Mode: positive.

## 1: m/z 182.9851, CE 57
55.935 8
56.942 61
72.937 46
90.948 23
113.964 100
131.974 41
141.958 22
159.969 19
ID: Likely inorganic or metal-containing ion. Confidence 0.80. RT = 10.0 min

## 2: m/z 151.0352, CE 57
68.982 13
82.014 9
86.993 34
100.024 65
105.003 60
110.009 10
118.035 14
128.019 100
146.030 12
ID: Probably not a sample metabolite as such: magnesium adduct ion, MgC5H7N2O2+. Confidence 0.79. RT = 10.0 min

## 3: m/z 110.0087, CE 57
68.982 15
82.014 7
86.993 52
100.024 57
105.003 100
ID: Probably not a sample metabolite as such: magnesium adduct ion, MgC3H4NO2+. Confidence 0.97. RT = 10.0 min

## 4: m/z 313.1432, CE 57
65.039 13 C5H5+
91.054 100 C7H7+
149.023 25 C8H5O3+
ID: [M+H]+ of C19H20O4; probably Benzyl butyl phthalate, CCCCOC(=O)c1ccccc1C(=O)OCc1ccccc1 or a near isomer. Class: Benzene and substituted derivatives. Confidence 0.85. RT = 10.1 min.
Ranked candidates for C19H20O4 [M+H]+: Benzyl butyl phthalate, CCCCOC(=O)c1ccccc1C(=O)OCc1ccccc1 (85%) | not listed (15%)

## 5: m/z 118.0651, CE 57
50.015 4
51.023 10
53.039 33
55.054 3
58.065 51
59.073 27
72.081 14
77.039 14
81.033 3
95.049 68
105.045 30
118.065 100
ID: Composition C8H8N+; not identified further. RT = 10.1 min

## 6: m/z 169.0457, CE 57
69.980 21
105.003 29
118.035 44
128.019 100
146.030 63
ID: Probably not a sample metabolite as such: magnesium adduct ion, MgC5H9N2O3+. Confidence 0.60. RT = 10.1 min

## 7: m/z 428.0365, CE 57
97.028 5 C5H5O2+
119.035 5 C5H3N4+
136.062 100 C5H6N5+
299.055 7
348.070 9 C10H15N5O7P+ loss of HPO3
428.037 9 C10H16N5O10P2+ (precursor)
ID: [M+H]+ of C10H15N5O10P2; best candidate, uncertain: Adenosine 5'-diphosphate, Nc1ncnc2c1ncn2C1OC(COP(=O)(O)OP(=O)(O)O)C(O)C1O. Confidence 0.68. RT = 10.1 min.
Ranked candidates for C10H15N5O10P2 [M+H]+: Adenosine 5'-diphosphate, Nc1ncnc2c1ncn2C1OC(COP(=O)(O)OP(=O)(O)O)C(O)C1O (68%) | Adenosine 3',5'-diphosphate, Nc1ncnc2c1ncn2C1OC(COP(=O)(O)O)C(OP(=O)(O)O)C1O (5%) | not listed (27%)

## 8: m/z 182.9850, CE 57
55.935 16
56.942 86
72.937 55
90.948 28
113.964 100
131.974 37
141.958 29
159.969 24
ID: Likely inorganic or metal-containing ion. Confidence 0.80. RT = 10.1 min

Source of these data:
Species: Homo sapiens; Rickettsia parkeri
Mass spectrometer: Thermo Q Exactive HF hybrid Orbitrap
Treatment: Rickettsia parkeri infection
Material: A549 cells
Strain: A549
Time: 4 days
This injection: genotype: Rickettsia parkeri & human
Project: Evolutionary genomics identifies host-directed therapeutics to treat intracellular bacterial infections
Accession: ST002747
